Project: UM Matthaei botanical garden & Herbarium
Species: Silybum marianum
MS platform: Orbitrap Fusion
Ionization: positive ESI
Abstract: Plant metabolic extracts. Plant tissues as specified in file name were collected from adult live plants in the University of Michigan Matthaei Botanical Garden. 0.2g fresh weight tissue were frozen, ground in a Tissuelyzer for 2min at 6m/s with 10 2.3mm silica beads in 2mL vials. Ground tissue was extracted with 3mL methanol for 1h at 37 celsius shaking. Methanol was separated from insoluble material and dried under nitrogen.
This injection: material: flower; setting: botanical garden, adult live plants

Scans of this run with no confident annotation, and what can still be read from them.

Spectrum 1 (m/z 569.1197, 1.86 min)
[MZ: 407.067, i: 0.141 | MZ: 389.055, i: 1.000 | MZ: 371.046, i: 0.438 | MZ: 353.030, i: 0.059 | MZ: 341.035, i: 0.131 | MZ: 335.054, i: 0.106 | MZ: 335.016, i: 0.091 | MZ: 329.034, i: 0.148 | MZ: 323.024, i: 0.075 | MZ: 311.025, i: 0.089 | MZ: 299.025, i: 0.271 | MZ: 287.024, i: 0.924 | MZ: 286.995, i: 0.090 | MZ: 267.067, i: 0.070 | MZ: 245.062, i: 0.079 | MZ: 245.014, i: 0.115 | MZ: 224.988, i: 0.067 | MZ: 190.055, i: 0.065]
Precursor loses C6H10O5 to 407.067, C6H12O6 to 389.055, C12H20O10 to 245.014. No confident formula. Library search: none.

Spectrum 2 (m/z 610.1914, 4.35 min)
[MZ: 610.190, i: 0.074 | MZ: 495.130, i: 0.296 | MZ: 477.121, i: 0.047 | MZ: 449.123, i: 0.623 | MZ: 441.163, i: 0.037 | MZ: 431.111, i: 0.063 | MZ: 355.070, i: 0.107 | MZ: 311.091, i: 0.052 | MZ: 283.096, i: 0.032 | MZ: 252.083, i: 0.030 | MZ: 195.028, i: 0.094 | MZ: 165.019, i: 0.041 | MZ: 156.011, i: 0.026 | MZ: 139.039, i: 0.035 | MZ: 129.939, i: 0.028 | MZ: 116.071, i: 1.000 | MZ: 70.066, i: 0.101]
Ranked ion formulas (unconfirmed): C31H32NO12+ (94% of fragment height). If C31H32NO12+: peaks explained: 495.130 C26H23O10+, 449.123 C25H21O8+, 431.111 C25H19O7+, 311.091 C18H15O5+, 195.028 C9H7O5+, 165.019 C8H5O4+, 116.071 C5H10NO2+, 70.066 C4H8N+. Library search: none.

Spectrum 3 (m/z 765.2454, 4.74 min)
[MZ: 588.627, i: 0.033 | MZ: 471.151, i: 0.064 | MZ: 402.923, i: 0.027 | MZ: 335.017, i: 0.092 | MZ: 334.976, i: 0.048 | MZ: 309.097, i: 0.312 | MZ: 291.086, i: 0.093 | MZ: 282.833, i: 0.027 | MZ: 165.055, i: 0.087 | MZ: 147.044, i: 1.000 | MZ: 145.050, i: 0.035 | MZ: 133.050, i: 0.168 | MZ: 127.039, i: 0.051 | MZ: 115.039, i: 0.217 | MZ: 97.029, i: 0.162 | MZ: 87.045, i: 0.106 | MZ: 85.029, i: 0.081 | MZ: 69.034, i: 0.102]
Ion formula probably C32H45O21+.
Assigned peaks: 69.034 C4H5O+ | 85.029 C4H5O2+ | 87.045 C4H7O2+ | 97.029 C5H5O2+ | 115.039 C5H7O3+ | 127.039 C6H7O3+ | 133.050 C5H9O4+ | 147.044 C9H7O2+ | 165.055 C9H9O3+ | 291.086 C15H15O6+ | 309.097 C15H17O7+ | 471.151 C21H27O12+

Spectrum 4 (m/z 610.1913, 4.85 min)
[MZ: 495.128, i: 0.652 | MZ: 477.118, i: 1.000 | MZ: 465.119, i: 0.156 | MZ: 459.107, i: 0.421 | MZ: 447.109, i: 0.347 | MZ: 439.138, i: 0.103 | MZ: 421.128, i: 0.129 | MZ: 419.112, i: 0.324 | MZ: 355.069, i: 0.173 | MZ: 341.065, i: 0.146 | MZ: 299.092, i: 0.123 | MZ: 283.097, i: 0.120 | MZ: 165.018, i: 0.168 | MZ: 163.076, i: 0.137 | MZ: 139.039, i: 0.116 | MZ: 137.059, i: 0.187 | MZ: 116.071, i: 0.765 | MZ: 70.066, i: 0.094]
Ranked ion formulas (unconfirmed): C31H32NO12+ (97% of fragment height). If C31H32NO12+: peaks explained: 495.128 C26H23O10+, 477.118 C26H21O9+, 465.119 C25H21O9+, 459.107 C26H19O8+, 447.109 C25H19O8+, 439.138 C24H23O8+, 421.128 C24H21O7+, 419.112 C24H19O7+, 341.065 C18H13O7+, 299.092 C17H15O5+, 283.097 C17H15O4+, 165.018 C8H5O4+, 163.076 C10H11O2+, 139.039 C7H7O3+, 137.059 C8H9O2+, 116.071 C5H10NO2+, 70.066 C4H8N+. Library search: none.

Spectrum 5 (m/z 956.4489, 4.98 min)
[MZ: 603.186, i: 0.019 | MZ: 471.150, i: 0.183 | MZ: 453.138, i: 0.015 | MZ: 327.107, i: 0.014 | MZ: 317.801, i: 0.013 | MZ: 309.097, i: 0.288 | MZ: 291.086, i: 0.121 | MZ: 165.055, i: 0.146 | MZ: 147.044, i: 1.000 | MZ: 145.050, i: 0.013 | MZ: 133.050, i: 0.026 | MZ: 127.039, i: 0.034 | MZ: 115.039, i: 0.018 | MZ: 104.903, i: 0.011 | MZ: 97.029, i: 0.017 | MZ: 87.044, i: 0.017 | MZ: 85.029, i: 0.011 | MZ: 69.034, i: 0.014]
Likely formula C46H66O20 ([M+NH4]+, ion C46H70NO20+).
Assigned peaks: 147.044 C9H7O2+ | 165.055 C9H9O3+ | 291.086 C15H15O6+ | 309.097 C15H17O7+ | 471.150 C21H27O12+

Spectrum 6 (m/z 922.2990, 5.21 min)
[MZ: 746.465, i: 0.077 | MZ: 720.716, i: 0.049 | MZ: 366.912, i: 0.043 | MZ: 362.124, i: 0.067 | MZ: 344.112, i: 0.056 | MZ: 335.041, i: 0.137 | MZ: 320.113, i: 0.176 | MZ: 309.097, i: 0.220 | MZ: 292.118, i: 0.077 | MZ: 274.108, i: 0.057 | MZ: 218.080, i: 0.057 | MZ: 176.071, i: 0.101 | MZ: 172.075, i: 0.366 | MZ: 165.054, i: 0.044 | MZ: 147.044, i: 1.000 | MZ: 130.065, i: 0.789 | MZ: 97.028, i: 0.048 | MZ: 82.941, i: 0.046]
Ion formula probably C42H52NO22+.
Assigned peaks: 97.028 C5H5O2+ | 130.065 C9H8N+ | 147.044 C9H7O2+ | 165.054 C9H9O3+ | 172.075 C11H10NO+ | 176.071 C10H10NO2+ | 218.080 C12H12NO3+ | 274.108 C15H16NO4+ | 292.118 C15H18NO5+ | 309.097 C15H17O7+ | 320.113 C16H18NO6+ | 335.041 C15H11O9+ | 344.112 C18H18NO6+ | 362.124 C18H20NO7+ | 366.912 CH3O22+

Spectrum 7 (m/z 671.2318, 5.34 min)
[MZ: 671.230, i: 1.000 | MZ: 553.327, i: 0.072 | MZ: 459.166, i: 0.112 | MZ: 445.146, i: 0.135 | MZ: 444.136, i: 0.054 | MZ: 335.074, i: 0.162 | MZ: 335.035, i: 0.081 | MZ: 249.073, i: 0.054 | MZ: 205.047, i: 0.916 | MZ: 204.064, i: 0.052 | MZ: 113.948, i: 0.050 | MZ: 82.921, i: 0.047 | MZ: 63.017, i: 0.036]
Ion formula probably C32H40NaO14+.
Assigned peaks: 205.047 C9H10NaO4+ | 249.073 C11H14NaO5+ | 335.074 C14H16NaO8+ | 445.146 C21H26NaO9+ | 459.166 C24H27O9+ | 671.230 precursor

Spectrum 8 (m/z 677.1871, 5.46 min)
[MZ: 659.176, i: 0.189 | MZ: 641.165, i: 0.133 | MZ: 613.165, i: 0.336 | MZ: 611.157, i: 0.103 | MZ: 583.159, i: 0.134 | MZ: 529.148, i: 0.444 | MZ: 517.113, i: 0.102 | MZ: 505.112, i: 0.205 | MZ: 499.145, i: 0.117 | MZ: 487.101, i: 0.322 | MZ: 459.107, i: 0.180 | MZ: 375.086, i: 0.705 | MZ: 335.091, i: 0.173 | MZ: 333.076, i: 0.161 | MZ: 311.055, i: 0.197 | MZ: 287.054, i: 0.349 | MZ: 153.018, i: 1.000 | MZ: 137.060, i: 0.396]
Ion formula probably C35H33O14+.
Assigned peaks: 137.060 C8H9O2+ | 153.018 C7H5O4+ | 287.054 C15H11O6+ | 311.055 C17H11O6+ | 333.076 C20H13O5+ | 335.091 C20H15O5+ | 375.086 C22H15O6+ | 459.107 C26H19O8+ | 487.101 C27H19O9+ | 505.112 C27H21O10+ | 517.113 C28H21O10+ | 529.148 C30H25O9+ | 583.159 C33H27O10+ (C2H6O4 lost) | 611.157 C34H27O11+ (CH6O3 lost) | 641.165 C35H29O12+ (2 H2O lost) | 659.176 C35H31O13+ (H2O lost)

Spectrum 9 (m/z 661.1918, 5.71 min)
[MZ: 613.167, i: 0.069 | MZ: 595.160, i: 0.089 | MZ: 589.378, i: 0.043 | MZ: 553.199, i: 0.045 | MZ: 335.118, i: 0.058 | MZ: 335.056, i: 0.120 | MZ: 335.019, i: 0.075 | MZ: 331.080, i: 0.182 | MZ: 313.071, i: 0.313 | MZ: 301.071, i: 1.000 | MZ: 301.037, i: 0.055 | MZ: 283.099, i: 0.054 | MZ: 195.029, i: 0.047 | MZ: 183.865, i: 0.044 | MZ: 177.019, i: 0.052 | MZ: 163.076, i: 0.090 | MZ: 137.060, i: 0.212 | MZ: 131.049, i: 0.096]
Ion formula probably C35H33O13+.
Candidates for C35H32O13 [M+H]+, with the chance of each: Isophylloflavanine, O=C1CC(c2ccc(O)c(O)c2)c2c(O)cc3c(c2O1)CC(OC(=O)CC(O)CCc1ccc(O)c(O)c1)C(c1ccc(O)c(O)c1)O3 15% | Phylloflavanine, O=C1CC(c2ccc(O)c(O)c2)c2c(cc(O)c3c2OC(c2ccc(O)c(O)c2)C(OC(=O)CC(O)CCc2ccc(O)c(O)c2)C3)O1 11% | other 74%
Assigned peaks: 131.049 C9H7O+ | 137.060 C8H9O2+ | 163.076 C10H11O2+ | 177.019 C9H5O4+ | 195.029 C9H7O5+ | 301.071 C16H13O6+ | 313.071 C17H13O6+ | 331.080 C17H15O7+ | 335.056 C19H11O6+ | 595.160 C34H27O10+ (CH6O3 lost)

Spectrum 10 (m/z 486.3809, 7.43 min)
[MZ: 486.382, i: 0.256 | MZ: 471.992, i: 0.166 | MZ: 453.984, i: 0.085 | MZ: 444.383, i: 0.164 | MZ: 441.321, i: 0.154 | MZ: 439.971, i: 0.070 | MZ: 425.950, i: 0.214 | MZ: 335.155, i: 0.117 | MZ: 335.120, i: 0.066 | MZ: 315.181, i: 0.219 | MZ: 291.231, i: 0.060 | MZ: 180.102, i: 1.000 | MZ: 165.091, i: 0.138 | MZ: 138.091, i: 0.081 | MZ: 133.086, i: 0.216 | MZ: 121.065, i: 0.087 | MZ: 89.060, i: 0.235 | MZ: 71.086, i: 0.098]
Ion formula probably C27H52NO6+. A better scan would help confirm this.
Assigned peaks: 71.086 C5H11+ | 121.065 C8H9O+ | 165.091 C10H13O2+ | 180.102 C10H14NO2+ | 315.181 C16H27O6+ | 441.321 C25H45O6+ (C2H7N lost) | 486.382 precursor

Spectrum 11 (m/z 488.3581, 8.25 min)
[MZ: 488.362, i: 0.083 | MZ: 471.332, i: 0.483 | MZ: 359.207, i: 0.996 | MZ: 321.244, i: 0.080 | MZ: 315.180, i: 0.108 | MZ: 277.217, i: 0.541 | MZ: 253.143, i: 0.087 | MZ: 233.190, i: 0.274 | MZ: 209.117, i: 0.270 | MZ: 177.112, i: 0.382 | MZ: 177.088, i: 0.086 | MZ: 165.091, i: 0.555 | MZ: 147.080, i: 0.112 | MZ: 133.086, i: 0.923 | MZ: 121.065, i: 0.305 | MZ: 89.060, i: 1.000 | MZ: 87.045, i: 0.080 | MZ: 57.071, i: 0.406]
[M+NH4]+ of C26H46O7, probably CC(C)(C)CC(C)(C)c1ccc(OCCOCCOCCOCCOCCOCCO)cc1. Likely class: Benzene and substituted derivatives.
Candidates for C26H46O7 [M+NH4]+, with the chance of each: CC(C)(C)CC(C)(C)c1ccc(OCCOCCOCCOCCOCCOCCO)cc1 78% | other 22%
Assigned peaks: 57.071 C4H9+ | 87.045 C4H7O2+ | 121.065 C8H9O+ | 147.080 C10H11O+ | 165.091 C10H13O2+ | 209.117 C12H17O3+ | 233.190 C16H25O+ | 253.143 C14H21O4+ | 315.180 C16H27O6+ | 359.207 C18H31O7+ | 471.332 C26H47O7+ (NH3 lost) | 488.362 precursor
